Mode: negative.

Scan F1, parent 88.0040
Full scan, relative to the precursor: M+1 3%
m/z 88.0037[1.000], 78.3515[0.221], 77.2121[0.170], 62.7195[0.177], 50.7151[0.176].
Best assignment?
Composition C2H2NO3-; not identified further. This scan alone may not settle the call. Eluted at 314 s. Collision energy 35.

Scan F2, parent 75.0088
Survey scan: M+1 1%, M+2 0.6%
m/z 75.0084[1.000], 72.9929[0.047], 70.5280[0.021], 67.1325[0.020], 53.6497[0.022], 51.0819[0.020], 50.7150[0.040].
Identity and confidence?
Composition C2H3O3-; not identified further. This scan alone may not settle the call. Eluted at 318 s. Collision energy 35.

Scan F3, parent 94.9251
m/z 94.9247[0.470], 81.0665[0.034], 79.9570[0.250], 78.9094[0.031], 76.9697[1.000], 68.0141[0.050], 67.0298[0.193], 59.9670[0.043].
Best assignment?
Reads as inorganic or metal-containing ion. Eluted at 311 s. Collision energy 35.

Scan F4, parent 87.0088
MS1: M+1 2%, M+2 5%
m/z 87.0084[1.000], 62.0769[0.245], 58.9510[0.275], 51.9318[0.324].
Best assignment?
Ion formula probably C3H3O3-. Eluted at 314 s. Collision energy 35.

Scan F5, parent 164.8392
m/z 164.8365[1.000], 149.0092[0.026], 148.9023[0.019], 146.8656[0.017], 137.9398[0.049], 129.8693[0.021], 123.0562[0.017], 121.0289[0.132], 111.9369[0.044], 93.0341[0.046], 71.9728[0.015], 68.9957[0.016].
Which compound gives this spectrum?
Unassigned. Eluted at 311 s. Collision energy 35.

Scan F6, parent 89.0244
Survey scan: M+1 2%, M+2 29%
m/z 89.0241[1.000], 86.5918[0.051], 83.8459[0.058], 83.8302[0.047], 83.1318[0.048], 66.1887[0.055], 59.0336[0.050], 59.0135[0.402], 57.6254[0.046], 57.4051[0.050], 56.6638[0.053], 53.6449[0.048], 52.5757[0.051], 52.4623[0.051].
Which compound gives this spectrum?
Composition C3H5O3-; not identified further. This scan alone may not settle the call. Eluted at 309 s. Collision energy 35.

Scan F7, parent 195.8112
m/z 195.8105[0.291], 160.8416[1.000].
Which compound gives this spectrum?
Reads as inorganic or metal-containing ion. This scan alone may not settle the call. Eluted at 310 s. Collision energy 35.

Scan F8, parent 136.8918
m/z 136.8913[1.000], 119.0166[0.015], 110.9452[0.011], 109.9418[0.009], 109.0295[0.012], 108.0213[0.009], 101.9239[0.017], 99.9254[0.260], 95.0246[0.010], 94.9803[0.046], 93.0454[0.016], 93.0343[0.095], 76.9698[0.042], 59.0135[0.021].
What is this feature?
Unknown. Eluted at 311 s. Collision energy 35.

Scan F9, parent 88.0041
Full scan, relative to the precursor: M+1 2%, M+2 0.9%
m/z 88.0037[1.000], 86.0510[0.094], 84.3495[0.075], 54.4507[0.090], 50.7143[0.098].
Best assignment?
Composition C2H2NO3-; not identified further. This scan alone may not settle the call. Eluted at 318 s. Collision energy 35.

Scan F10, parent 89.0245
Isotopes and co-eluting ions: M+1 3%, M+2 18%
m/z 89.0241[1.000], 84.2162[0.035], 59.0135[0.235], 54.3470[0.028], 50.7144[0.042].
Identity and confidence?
Ion C3H5O3-, likely [M-H]- of C3H6O3; structure open. This scan alone may not settle the call. Eluted at 324 s. Collision energy 35.
Candidates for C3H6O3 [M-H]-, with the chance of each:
- Dihydroxyacetone, O=C(CO)CO 0.32
- 3-hydroxypropionic acid, O=C(O)CCO 0.05
- 3-(hydroxymethyl)oxiran-2-ol, OCC1OC1O 0.03
- none of these 0.60
Fragment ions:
- 59.0135: C2H3O2- (loss of CH2O)
- 89.0241: C3H5O3- (precursor)

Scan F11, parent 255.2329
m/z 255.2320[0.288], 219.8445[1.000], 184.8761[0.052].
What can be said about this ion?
Ion formula probably C16H31O2-. This scan alone may not settle the call. Much of the strong signal is not assigned to this ion. The spectrum may be mixed. Eluted at 315 s. Collision energy 35.

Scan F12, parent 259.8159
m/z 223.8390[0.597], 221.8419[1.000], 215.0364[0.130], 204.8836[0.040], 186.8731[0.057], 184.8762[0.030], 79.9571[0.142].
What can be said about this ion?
Reads as inorganic or metal-containing ion. Eluted at 310 s. Collision energy 35.

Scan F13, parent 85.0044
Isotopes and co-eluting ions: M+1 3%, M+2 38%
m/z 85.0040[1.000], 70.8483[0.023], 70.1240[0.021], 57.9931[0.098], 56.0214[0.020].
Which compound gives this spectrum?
Ion C2HN2O2-, likely [M-H]- of C2H2N2O2; structure open. This scan alone may not settle the call. Eluted at 323 s. Collision energy 35.
Candidates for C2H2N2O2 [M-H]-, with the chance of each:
- 1-cyano-N-hydroxyformamide, N#CC(=O)NO 0.04
- 1,2,4-oxadiazol-3-one, O=c1nco[nH]1 0.03
- 1,2,5-oxadiazol-3-one, Oc1cnon1 (in silico) 0.03
- none of these 0.90
Fragment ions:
- 57.9931: CNO2- (loss of HCN)
- 85.0040: C2HN2O2- (precursor)

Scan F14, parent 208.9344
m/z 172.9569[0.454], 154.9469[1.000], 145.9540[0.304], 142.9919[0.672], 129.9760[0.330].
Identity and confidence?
Reads as inorganic or metal-containing ion. Eluted at 317 s. Collision energy 35.

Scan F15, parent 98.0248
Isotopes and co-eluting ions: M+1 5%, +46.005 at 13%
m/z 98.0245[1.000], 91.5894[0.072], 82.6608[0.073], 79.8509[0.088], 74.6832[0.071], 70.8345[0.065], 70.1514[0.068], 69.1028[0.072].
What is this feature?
Composition C4H4NO2-; not identified further. This scan alone may not settle the call. Eluted at 323 s. Collision energy 35.

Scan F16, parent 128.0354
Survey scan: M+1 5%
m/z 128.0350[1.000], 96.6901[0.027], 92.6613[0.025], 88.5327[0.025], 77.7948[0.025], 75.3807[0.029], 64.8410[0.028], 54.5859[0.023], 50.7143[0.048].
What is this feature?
Composition C5H6NO3-; not identified further. This scan alone may not settle the call. Eluted at 321 s. Collision energy 35.

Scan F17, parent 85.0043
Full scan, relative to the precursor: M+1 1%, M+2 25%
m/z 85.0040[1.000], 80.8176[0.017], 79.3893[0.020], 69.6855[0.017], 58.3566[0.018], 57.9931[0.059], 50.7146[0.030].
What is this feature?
Composition C2HN2O2-; not identified further. This scan alone may not settle the call. Eluted at 309 s. Collision energy 35.

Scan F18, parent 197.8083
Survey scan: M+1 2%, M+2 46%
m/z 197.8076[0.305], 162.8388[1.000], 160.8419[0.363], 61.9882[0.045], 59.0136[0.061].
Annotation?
Reads as inorganic or metal-containing ion. This scan alone may not settle the call. Eluted at 310 s. Collision energy 35.

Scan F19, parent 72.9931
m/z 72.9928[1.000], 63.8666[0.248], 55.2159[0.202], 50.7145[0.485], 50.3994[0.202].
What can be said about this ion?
Composition C2HO3-; not identified further. This scan alone may not settle the call. The spectrum may be mixed. Eluted at 318 s. Collision energy 35.

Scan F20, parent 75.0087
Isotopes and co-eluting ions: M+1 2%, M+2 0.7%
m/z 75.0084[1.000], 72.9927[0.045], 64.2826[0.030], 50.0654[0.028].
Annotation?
Composition C2H3O3-; not identified further. Eluted at 314 s. Collision energy 35.

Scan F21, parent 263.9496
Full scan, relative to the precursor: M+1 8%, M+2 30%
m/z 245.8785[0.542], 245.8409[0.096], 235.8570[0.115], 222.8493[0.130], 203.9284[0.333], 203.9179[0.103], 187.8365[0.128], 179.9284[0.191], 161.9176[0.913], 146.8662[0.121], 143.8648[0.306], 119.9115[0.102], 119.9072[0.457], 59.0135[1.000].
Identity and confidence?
Reads as inorganic or metal-containing ion. Eluted at 310 s. Collision energy 35.

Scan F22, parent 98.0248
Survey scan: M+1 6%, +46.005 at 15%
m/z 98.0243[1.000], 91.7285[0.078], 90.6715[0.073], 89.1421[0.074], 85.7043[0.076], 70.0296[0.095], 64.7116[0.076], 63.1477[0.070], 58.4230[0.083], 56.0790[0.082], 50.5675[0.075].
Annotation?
Composition C4H4NO2-; not identified further. This scan alone may not settle the call. Eluted at 318 s. Collision energy 35.

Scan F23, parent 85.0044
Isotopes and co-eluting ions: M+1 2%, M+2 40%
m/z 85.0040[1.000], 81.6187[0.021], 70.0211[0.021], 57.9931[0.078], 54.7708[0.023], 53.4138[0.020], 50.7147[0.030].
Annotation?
Composition C2HN2O2-; not identified further. This scan alone may not settle the call. Eluted at 319 s. Collision energy 35.

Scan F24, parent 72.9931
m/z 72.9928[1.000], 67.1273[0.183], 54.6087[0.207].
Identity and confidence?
Composition C2HO3-; not identified further. This scan alone may not settle the call. The spectrum may be mixed. Eluted at 323 s. Collision energy 35.

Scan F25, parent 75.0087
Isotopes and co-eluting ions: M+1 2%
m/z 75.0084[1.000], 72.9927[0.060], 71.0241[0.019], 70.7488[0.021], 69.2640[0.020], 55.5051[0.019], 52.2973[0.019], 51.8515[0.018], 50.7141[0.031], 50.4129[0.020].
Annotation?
Ion C2H3O3-, likely [M-H]- of C2H4O3; structure open. Eluted at 322 s. Collision energy 35.

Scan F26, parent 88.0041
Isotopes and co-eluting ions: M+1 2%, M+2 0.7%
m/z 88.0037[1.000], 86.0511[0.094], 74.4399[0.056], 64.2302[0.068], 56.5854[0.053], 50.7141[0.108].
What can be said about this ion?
Composition C2H2NO3-; not identified further. This scan alone may not settle the call. Eluted at 324 s. Collision energy 35.

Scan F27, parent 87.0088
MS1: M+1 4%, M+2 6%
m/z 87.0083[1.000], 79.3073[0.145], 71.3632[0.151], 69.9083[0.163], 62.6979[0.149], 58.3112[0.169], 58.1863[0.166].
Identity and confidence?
Composition C3H3O3-; not identified further. This scan alone may not settle the call. Eluted at 319 s. Collision energy 35.

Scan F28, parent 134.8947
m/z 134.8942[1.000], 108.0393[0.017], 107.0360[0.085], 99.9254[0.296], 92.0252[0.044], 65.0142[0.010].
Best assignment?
Unassigned. Eluted at 310 s. Collision energy 35.

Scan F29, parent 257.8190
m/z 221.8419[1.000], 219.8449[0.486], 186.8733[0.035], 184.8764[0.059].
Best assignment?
Reads as inorganic or metal-containing ion. Eluted at 309 s. Collision energy 35.

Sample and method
Sample origin: Homo sapiens
Acquired on: Thermo Orbitrap Fusion Lumos Tribrid
Material: pre-infusion CD19 CAR-T cells
Method: HILIC negative mode
Clinical group: leukemia
Sample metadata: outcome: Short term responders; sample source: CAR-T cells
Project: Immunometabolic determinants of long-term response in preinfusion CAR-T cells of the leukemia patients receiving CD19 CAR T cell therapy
